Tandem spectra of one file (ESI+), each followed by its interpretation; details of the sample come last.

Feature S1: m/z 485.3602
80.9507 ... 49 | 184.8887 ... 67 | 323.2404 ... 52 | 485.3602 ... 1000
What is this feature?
Ion formula C29H50NaO4+; adduct and structure open. Another ion of the same compound would help confirm this. Elutes at 500 s.

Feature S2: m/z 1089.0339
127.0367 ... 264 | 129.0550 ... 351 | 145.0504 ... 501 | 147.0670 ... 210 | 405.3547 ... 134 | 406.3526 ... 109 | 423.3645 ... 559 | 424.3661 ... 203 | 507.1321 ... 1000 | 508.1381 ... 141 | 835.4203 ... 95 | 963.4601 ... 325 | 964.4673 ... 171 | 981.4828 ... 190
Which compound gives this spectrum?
Small ions: 147.0670 C7H7N4+, 129.0550 C6H9O3+. No formula scored well. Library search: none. Elutes at 340 s.

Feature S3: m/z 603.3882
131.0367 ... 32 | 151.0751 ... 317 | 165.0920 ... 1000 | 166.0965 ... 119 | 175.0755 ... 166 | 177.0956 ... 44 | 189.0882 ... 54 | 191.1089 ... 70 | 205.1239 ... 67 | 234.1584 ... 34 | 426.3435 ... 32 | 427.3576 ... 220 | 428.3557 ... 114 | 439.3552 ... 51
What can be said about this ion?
Neutral losses: C6H8O6 to 427.3576. Small ions: 165.0920 C10H13O2+. No formula scored well. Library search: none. Elutes at 356 s.

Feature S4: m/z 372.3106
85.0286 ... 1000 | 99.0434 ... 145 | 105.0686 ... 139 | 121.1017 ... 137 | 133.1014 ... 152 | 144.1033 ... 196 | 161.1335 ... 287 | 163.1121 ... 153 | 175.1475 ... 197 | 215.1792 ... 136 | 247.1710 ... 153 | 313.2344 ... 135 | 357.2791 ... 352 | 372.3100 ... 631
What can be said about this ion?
Ion formula probably C21H42NO4+. Confidence 0.80. Elutes at 360 s.

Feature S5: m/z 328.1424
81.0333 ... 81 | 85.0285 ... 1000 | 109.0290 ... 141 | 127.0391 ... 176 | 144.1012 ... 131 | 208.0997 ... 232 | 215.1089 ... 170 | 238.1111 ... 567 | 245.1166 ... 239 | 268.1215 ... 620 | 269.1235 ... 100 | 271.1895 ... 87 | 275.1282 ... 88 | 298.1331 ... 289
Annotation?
Neutral losses: CH2O to 298.1331, C2H4O2 to 268.1215. Small ions: 127.0391 C6H7O3+, 109.0290 C6H5O2+, 85.0285 C4H5O2+. No formula scored well. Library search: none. Elutes at 309 s.

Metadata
Organism: Acinonyx jubatus
Instrument: maXis
Sample: treatment: beef-only diet; material: feces; method: C18 UHPLC, maXis Q-TOF, positive mode; extract: 50% methanol
Study: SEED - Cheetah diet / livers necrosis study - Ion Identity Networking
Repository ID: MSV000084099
